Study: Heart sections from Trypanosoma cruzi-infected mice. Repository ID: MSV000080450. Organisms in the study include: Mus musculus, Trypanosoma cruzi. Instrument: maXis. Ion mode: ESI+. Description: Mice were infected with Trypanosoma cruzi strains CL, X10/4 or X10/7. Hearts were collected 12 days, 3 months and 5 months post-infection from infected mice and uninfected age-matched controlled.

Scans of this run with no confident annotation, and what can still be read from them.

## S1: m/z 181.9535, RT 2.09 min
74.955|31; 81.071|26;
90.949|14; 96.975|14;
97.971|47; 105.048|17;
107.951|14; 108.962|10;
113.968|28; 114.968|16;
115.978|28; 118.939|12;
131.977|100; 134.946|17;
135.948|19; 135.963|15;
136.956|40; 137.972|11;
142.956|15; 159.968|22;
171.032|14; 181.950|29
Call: Reads as inorganic or metal-containing ion. This scan alone may not settle the call.

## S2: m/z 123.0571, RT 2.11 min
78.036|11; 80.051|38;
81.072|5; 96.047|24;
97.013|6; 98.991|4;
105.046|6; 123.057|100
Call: Neutral losses: H2O to 105.046, HCN to 96.047, HNCO to 80.051, CH3NO to 78.036.

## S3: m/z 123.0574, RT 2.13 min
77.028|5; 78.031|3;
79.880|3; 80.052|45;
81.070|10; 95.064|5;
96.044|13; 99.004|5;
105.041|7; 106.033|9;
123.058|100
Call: Neutral losses: HNCO to 80.052.

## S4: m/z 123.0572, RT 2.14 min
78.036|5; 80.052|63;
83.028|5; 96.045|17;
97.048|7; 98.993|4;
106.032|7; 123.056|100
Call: Neutral losses: NH3 to 106.032, HCN to 96.045, HNCO to 80.052.

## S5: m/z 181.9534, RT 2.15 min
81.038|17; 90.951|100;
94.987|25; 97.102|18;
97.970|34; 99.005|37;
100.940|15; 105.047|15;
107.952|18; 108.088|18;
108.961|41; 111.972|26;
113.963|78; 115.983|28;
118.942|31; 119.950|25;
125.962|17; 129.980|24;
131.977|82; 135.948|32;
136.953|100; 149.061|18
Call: Reads as inorganic or metal-containing ion.

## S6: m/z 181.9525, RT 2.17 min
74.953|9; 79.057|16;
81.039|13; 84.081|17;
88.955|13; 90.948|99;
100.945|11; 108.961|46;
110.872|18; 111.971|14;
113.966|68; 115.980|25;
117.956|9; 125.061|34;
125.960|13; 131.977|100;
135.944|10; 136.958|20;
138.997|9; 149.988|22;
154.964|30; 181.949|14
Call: Reads as inorganic or metal-containing ion.

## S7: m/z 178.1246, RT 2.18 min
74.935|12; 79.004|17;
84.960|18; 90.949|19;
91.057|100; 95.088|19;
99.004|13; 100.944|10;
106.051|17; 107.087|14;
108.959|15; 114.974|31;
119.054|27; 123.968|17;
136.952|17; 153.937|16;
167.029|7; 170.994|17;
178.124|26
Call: Composition C11H16NO+; not identified further. This scan alone may not settle the call. Some main peaks are unassigned, so the spectrum may be mixed.

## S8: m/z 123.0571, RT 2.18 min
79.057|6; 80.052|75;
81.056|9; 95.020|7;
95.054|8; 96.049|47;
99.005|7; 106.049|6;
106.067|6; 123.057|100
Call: Neutral losses: HNCO to 80.052.

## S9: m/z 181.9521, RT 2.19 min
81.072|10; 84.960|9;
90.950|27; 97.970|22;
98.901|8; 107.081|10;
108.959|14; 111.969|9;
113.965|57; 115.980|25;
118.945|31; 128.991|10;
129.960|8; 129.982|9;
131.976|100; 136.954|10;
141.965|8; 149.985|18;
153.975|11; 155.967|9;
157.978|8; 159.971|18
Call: Reads as inorganic or metal-containing ion.

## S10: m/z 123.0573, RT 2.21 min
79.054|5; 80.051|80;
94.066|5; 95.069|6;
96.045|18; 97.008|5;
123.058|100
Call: Neutral losses: HNCO to 80.051.

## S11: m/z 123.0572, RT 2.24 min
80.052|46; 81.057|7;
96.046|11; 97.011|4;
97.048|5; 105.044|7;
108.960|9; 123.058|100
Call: Neutral losses: HCN to 96.046, HNCO to 80.052.

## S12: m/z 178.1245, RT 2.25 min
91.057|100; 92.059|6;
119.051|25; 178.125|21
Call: Ion formula probably C11H16NO+. This scan alone may not settle the call. Some main peaks are unassigned, so the spectrum may be mixed.

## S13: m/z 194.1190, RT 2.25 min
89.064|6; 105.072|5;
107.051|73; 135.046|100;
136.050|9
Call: Composition C11H16NO2+; not identified further. This scan alone may not settle the call.

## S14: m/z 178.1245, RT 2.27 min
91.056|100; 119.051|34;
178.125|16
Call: Composition C11H16NO+; not identified further. This scan alone may not settle the call. Some main peaks are unassigned, so the spectrum may be mixed.

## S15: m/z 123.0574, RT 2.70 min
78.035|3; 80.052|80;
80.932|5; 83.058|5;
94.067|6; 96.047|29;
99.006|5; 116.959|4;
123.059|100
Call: Neutral losses: HCN to 96.047, HNCO to 80.052.

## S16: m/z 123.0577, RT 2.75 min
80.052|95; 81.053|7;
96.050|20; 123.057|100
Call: Ion formula probably C4H12O2P+. May be an in-source fragment.

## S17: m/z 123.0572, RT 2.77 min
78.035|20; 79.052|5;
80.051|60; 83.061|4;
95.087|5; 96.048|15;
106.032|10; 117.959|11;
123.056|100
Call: Neutral losses: NH3 to 106.032, HNCO to 80.051, CH3NO to 78.035.

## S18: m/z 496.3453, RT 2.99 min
79.055|6 (C6H7+); 83.089|5;
86.098|67; 87.098|7;
98.987|10; 104.108|31 (C5H14NO+);
116.998|4; 125.002|42;
184.076|100 (C12H10NO+); 185.079|9;
496.341|14 (C24H51NO7P+ precursor)
Call: Composition C24H51NO7P+; not identified further. This scan alone may not settle the call.

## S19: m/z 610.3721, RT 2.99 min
86.099|28; 125.001|29 (C2H6O4P+);
163.027|4; 184.076|100 (C12H10NO+);
185.078|7; 608.407|4
Call: A weak lead: PC 21:1;O2, C29H56NO10P, [M+H]+.

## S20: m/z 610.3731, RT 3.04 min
86.098|40 (C5H12N+); 87.051|5;
87.101|8; 98.987|10;
109.102|7 (C8H13+); 120.083|4 (C8H10N+);
125.002|34; 169.102|6 (C13H13+);
184.075|100; 185.077|9;
237.109|6; 313.283|7;
590.667|5; 608.400|6;
610.381|7
Call: A weak lead: PC 21:1;O2, C29H56NO10P, [M+H]+.

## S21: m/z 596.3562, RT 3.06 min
86.099|50; 104.108|7 (C5H14NO+);
125.001|22 (C2H6O4P+); 143.013|7;
184.075|100; 185.079|6;
596.357|8 (C28H55NO10P+ precursor)
Call: Probably PC 20:1;O2, C28H54NO10P, as [M+H]+.

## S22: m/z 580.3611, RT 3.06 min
84.079|4 (C5H10N+); 86.099|35;
87.102|6; 98.987|7;
110.073|6; 120.083|7;
125.001|25 (C2H6O4P+); 129.104|4;
184.075|100; 580.365|7 (C28H55NO9P+ precursor)
Call: Ion C28H55NO9P+, likely [M+H]+ of C28H54NO9P; structure open.
